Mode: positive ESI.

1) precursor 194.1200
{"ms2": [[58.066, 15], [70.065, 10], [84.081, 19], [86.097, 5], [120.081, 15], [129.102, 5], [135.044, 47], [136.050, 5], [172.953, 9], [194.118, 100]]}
Small ions: 86.097 C5H12N+, 58.066 C3H8N+. It comes off at 1.0 min.

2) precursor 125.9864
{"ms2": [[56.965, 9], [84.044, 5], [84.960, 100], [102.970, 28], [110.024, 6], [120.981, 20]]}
Likely calcium adduct ion: CaC3H4NO2+. It comes off at 0.8 min.

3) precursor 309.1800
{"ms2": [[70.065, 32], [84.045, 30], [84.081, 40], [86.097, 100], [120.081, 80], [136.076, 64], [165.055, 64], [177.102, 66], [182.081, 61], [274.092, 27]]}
Small ions: 120.081 C8H10N+, 86.097 C5H12N+, 84.081 C5H10N+, 84.045 C4H6NO+, 70.065 C4H8N+. Ranked ion formulas (unconfirmed): C16H25N2O4+ 0.31. It comes off at 0.7 min.

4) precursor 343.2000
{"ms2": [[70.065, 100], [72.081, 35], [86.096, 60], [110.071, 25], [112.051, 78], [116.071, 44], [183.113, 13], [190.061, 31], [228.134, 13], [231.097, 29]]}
Small ions: 116.071 C5H10NO2+, 86.096 C5H12N+, 72.081 C4H10N+, 70.065 C4H8N+. It comes off at 0.7 min.

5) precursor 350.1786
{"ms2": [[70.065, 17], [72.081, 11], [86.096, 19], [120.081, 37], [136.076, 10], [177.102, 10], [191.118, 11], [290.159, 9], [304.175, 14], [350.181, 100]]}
Losses from the precursor: CH2O2 to 304.175, C2H4O2 to 290.159. Small ions: 120.081 C8H10N+, 86.096 C5H12N+, 72.081 C4H10N+, 70.065 C4H8N+. It comes off at 0.9 min.

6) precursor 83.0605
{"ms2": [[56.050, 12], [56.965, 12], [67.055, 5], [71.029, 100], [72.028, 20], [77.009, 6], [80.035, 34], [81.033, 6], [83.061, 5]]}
Ion formula probably C4H7N2+. This scan alone may not settle the call. Some main peaks are unassigned, so the spectrum may be mixed. It comes off at 0.8 min.

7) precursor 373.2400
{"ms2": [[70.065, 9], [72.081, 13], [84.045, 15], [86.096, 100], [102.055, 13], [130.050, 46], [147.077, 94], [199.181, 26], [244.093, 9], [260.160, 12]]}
Small ions: 130.050 C5H8NO3+, 102.055 C4H8NO2+, 86.096 C5H12N+, 84.045 C4H6NO+, 72.081 C4H10N+, 70.065 C4H8N+. It comes off at 1.0 min.

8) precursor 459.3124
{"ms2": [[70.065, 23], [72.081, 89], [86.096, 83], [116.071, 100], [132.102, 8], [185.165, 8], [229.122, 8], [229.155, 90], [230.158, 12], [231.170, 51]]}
Small ions: 116.071 C5H10NO2+, 86.096 C5H12N+, 72.081 C4H10N+, 70.065 C4H8N+. It comes off at 0.9 min.

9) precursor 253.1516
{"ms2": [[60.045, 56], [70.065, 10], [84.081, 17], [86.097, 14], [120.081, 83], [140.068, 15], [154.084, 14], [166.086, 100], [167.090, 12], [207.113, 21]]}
Small ions: 86.097 C5H12N+, 84.081 C5H10N+, 70.065 C4H8N+, 60.045 C2H6NO+. It comes off at 1.0 min.

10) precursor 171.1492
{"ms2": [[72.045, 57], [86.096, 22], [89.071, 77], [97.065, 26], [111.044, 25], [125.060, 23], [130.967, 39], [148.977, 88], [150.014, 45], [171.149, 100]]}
Composition C9H19N2O+; not identified further. It comes off at 1.0 min.

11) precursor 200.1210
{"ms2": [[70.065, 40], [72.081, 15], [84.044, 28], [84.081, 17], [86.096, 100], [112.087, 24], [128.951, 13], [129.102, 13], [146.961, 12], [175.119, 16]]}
Small ions: 86.096 C5H12N+, 84.081 C5H10N+, 72.081 C4H10N+, 70.065 C4H8N+. It comes off at 0.7 min.

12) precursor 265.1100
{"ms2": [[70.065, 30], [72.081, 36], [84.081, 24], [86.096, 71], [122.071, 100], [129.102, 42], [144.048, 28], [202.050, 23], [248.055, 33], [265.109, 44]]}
Ion formula probably C12H17N4OS+. This scan alone may not settle the call. It comes off at 0.9 min.
Peaks: 265.109 = C12H17N4OS+ precursor | 144.048 = C6H10NOS+ | 129.102 = C6H13N2O+ | 122.071 = C6H8N3+ | 86.096 = C5H12N+ | 84.081 = C5H10N+ | 72.081 = C4H10N+ | 70.065 = C4H8N+

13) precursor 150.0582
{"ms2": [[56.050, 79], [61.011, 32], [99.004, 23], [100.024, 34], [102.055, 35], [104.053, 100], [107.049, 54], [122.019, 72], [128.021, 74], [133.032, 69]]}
Composition C5H12NO2S+; not identified further. This scan alone may not settle the call. It comes off at 1.0 min.

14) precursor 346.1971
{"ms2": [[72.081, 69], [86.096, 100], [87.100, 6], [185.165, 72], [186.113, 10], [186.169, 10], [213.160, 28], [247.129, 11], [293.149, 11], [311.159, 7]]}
Ion C15H28N3O6+, likely [M+H]+ of C15H27N3O6; structure open. It comes off at 0.7 min.
Chance of each structure for C15H27N3O6 [M+H]+: Val-Leu-Asp, CC(C)CC(NC(=O)C(N)C(C)C)C(=O)NC(CC(=O)O)C(=O)O: 0.11 | Val-Ile-Asp, CCC(C)C(NC(=O)C(N)C(C)C)C(=O)NC(CC(=O)O)C(=O)O: 0.05 | Leu-Val-Asp, CC(C)CC(N)C(=O)NC(C(=O)NC(CC(=O)O)C(=O)O)C(C)C: 0.03 | none of these: 0.81
Peaks: 311.159 = C15H23N2O5+ | 293.149 = C15H21N2O4+ | 247.129 = C10H19N2O5+ | 213.160 = C11H21N2O2+ | 186.113 = C9H16NO3+ | 185.165 = C10H21N2O+ | 86.096 = C5H12N+ | 72.081 = C4H10N+

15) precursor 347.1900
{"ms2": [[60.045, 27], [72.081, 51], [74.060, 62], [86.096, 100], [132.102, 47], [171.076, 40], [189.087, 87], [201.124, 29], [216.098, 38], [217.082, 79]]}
Ion C14H27N4O6+, likely [M+H]+ of C14H26N4O6; structure open. It comes off at 0.9 min.
Peaks: 217.082 = C8H13N2O5+ | 216.098 = C8H14N3O4+ | 201.124 = C9H17N2O3+ | 189.087 = C7H13N2O4+ | 171.076 = C7H11N2O3+ | 132.102 = C6H14NO2+ | 86.096 = C5H12N+ | 74.060 = C3H8NO+ | 72.081 = C4H10N+ | 60.045 = C2H6NO+

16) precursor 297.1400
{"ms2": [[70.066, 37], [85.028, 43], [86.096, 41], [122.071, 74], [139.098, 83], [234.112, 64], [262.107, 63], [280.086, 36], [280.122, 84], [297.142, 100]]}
Small ions: 86.096 C5H12N+, 85.028 C4H5O2+, 70.066 C4H8N+. It comes off at 0.9 min.

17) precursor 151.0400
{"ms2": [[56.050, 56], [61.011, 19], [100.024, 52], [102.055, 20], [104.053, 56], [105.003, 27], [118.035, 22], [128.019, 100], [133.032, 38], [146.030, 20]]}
Ion formula probably C8H7O3+. This scan alone may not settle the call. Some main peaks are unassigned, so the spectrum may be mixed. It comes off at 0.7 min.

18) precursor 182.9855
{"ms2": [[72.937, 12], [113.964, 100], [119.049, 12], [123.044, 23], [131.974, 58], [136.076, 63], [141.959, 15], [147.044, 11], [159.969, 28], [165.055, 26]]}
Likely iron adduct ion: FeC5H7N2O2+. It comes off at 0.9 min.

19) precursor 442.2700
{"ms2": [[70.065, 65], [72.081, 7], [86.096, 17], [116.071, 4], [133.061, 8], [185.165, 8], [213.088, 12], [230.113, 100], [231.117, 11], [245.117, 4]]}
Ion formula probably C25H36N3O4+. This spectrum alone may not be enough to confirm it. It comes off at 0.9 min.
Peaks: 245.117 = C15H17O3+ | 230.113 = C9H16N3O4+ | 213.088 = C9H13N2O4+ | 185.165 = C10H21N2O+ | 133.061 = C4H9N2O3+ | 116.071 = C5H10NO2+ | 86.096 = C5H12N+ | 72.081 = C4H10N+ | 70.065 = C4H8N+

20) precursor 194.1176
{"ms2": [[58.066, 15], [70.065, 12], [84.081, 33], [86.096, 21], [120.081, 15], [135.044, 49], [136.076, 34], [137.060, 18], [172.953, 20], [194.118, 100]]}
Ion C11H16NO2+, likely [M+H]+ of C11H15NO2; structure open. It comes off at 0.8 min.
Peaks: 194.118 = C11H16NO2+ precursor | 137.060 = C8H9O2+ | 136.076 = C8H10NO+ | 135.044 = C8H7O2+ | 120.081 = C8H10N+ | 86.096 = C5H12N+ | 84.081 = C5H10N+ | 70.065 = C4H8N+ | 58.066 = C3H8N+

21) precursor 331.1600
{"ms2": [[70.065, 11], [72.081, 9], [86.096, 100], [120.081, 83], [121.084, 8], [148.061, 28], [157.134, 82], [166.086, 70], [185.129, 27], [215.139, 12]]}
The ion at 166.086 would be the monomer if this is a proton-bound dimer. Small ions: 120.081 C8H10N+, 86.096 C5H12N+, 72.081 C4H10N+, 70.065 C4H8N+. It comes off at 0.6 min.

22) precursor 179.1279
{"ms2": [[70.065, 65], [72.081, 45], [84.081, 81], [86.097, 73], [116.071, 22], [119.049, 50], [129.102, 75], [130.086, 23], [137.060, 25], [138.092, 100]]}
Small ions: 86.097 C5H12N+, 84.081 C5H10N+, 72.081 C4H10N+, 70.065 C4H8N+. It comes off at 0.8 min.

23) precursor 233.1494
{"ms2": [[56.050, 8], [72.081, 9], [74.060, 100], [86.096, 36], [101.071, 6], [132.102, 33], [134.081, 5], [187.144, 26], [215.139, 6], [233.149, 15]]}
Ion C10H21N2O4+, likely [M+H]+ of C10H20N2O4; structure open. Class: Carboxylic acids and derivatives. It comes off at 0.6 min.
Chance of each structure for C10H20N2O4 [M+H]+: Threonylleucine, CC(C)CC(NC(=O)C(N)C(C)O)C(=O)O: 0.30 | Thr-Ile, CCC(C)C(NC(=O)C(N)C(C)O)C(=O)O: 0.10 | none of these: 0.60
Peaks: 233.149 = C10H21N2O4+ precursor | 215.139 = C10H19N2O3+ | 187.144 = C9H19N2O2+ | 134.081 = C5H12NO3+ | 132.102 = C6H14NO2+ | 101.071 = C4H9N2O+ | 86.096 = C5H12N+ | 74.060 = C3H8NO+ | 72.081 = C4H10N+ | 56.050 = C3H6N+

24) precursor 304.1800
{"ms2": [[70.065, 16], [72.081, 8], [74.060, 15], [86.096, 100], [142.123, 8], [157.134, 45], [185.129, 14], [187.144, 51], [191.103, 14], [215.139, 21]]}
Small ions: 86.096 C5H12N+, 74.060 C3H8NO+, 72.081 C4H10N+, 70.065 C4H8N+. It comes off at 0.7 min.

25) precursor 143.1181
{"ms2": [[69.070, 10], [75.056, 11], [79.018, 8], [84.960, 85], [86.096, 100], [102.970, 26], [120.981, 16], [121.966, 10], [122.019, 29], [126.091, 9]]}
Ion formula probably C7H15N2O+. Some main peaks are unassigned, so the spectrum may be mixed. It comes off at 0.7 min.

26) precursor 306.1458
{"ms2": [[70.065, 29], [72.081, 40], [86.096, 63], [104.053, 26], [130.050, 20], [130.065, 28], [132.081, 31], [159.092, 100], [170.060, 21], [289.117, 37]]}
Ion formula probably C15H20N3O4+. This scan alone may not settle the call. It comes off at 0.9 min.
Chance of each structure for C15H19N3O4 [M+H]+: tryptophylthreonine, CC(O)C(NC(=O)C(N)Cc1c[nH]c2ccccc12)C(=O)O: 0.24 | none of these: 0.76
Peaks: 289.117 = C15H17N2O4+ | 170.060 = C11H8NO+ | 159.092 = C10H11N2+ | 132.081 = C9H10N+ | 130.065 = C9H8N+ | 130.050 = C5H8NO3+ | 86.096 = C5H12N+ | 72.081 = C4H10N+ | 70.065 = C4H8N+

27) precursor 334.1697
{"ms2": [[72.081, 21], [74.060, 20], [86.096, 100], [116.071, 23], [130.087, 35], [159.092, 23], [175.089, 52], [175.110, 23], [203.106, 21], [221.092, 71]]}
Small ions: 159.092 C10H11N2+, 116.071 C5H10NO2+, 86.096 C5H12N+, 74.060 C3H8NO+, 72.081 C4H10N+. It comes off at 1.0 min.

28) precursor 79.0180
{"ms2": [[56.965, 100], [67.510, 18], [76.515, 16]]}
Composition C5H3O+; not identified further. May be an in-source fragment. Some main peaks are unassigned, so the spectrum may be mixed. It comes off at 0.6 min.

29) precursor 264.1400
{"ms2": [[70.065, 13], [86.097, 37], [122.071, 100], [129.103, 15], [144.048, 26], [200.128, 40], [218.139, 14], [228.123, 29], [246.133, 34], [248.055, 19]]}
Small ions: 86.097 C5H12N+, 70.065 C4H8N+. It comes off at 0.8 min.

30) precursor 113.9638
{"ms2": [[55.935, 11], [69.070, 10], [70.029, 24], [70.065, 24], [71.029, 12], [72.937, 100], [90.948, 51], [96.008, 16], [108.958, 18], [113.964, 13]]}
Likely iron adduct ion: FeC2H4NO+. It comes off at 0.8 min.

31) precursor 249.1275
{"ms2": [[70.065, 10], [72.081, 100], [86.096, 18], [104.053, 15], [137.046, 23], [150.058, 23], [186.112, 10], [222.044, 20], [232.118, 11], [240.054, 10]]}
Ion C10H21N2O3S+, likely [M+H]+ of C10H20N2O3S; structure open. Class: Carboxylic acids and derivatives. It comes off at 0.6 min.
Chance of each structure for C10H20N2O3S [M+H]+: CSCCC(NC(=O)C(N)C(C)C)C(=O)O: 0.30 | none of these: 0.70
Peaks: 186.112 = C9H16NO3+ | 150.058 = C5H12NO2S+ | 104.053 = C4H10NS+ | 86.096 = C5H12N+ | 72.081 = C4H10N+ | 70.065 = C4H8N+

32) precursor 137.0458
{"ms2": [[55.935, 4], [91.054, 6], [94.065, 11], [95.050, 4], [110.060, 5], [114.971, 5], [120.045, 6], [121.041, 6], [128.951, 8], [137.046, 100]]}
Ion formula probably C5H5N4O+. This scan alone may not settle the call. It comes off at 1.0 min.

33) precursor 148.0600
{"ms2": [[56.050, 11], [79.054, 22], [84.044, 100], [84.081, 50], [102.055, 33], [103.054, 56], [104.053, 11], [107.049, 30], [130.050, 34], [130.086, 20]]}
[M+H]+ of C5H9NO4: glutamic acid, NC(CCC(=O)O)C(=O)O. It comes off at 0.6 min.

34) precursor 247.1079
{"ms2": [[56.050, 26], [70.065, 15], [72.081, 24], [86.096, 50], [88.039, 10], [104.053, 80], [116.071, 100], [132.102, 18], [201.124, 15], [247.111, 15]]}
Ion formula probably C13H15N2O3+. May be an in-source fragment. It comes off at 0.7 min.
Peaks: 247.111 = C13H15N2O3+ precursor | 116.071 = C5H10NO2+ | 88.039 = C3H6NO2+ | 72.081 = C4H10N+ | 70.065 = C4H8N+ | 56.050 = C3H6N+

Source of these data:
Organism or sample type: Mus musculus
Mass spectrometer: Q Exactive
Preparation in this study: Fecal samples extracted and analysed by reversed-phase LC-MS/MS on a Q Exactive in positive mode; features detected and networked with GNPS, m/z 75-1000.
Method: RPLC positive mode Q Exactive
Medium: high-fat diet
Material: feces
Genotype: Ldlr knockout
Time: age 10.5 weeks
Treatment: air (control)
Health: healthy
Data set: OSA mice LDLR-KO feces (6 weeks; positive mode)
